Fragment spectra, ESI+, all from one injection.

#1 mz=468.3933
MINOR (up to 10%): [389.2959; 133.0811; 450.4970; 422.3474 [C22H48NO6+]; 309.1862; 421.3383; 415.2937; 423.3585; 431.3218; 410.2533; 120.0672; 109.0968; 429.2819; 311.2557; 331.2142]
MODERATE (10 to 50%): [417.2991; 466.4257; 371.2901; 451.3680 [C24H51O7+]; 105.0692 [C8H9+]; 284.1897]
MAJOR (over 50%): [283.1759 [C12H27O7+]]
Result: Tentative composition C24H54NO7+. Confidence 0.65. Elutes at 1604 s.
Ranked candidates for C24H50O7 [M+NH4]+: Hexaethylene glycol monododecyl ether, CCCCCCCCCCCCOCCOCCOCCOCCOCCOCCO, p=44%; not listed, p=56%

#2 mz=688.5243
MINOR (up to 10%): [301.2755 [C18H37O3+]; 503.3083 [C22H47O12+]; 675.4751; 309.1884; 673.5092; 583.4363 [C30H63O10+]; 302.2708 [C17H36NO3+]; 353.2207; 397.2474; 504.3192; 627.4739; 671.7446; 283.1779; 485.3111; 686.4577; 441.2625; 451.3716; 133.0879; 415.2531]
MODERATE (10 to 50%): [671.5007 [C34H71O12+]; 672.5016]
MAJOR (over 50%): [688.5251 [C34H74NO12+ precursor]]
Result: C34H74NO12+; most likely C34H70O12 as [M+NH4]+. No structure assigned. Confidence 0.78. Elutes at 1605 s.
Ranked candidates for C34H70O12 [M+NH4]+: CCCCCCCCCCCCOCCOCCOCCOCCOCCOCCOCCOCCOCCOCCOCCO, p=49%; not listed, p=51%

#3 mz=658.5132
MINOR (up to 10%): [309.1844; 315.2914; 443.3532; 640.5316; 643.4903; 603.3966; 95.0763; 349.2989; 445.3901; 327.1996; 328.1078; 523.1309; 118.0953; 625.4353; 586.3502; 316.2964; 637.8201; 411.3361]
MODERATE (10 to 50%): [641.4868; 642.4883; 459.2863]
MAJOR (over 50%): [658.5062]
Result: Tentative composition C33H72NO11+. The call may need more than this one scan. Elutes at 1609 s.

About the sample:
Source: Micromonospora aurantiaca
Acquired on: micrOTOF-Q II
Preparation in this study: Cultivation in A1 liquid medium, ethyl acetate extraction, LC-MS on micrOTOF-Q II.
Extract: ethyl acetate
Medium: A1 liquid medium
Material: culture extract
Dataset: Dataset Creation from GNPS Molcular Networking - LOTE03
Keywords: Marine, Bacteria
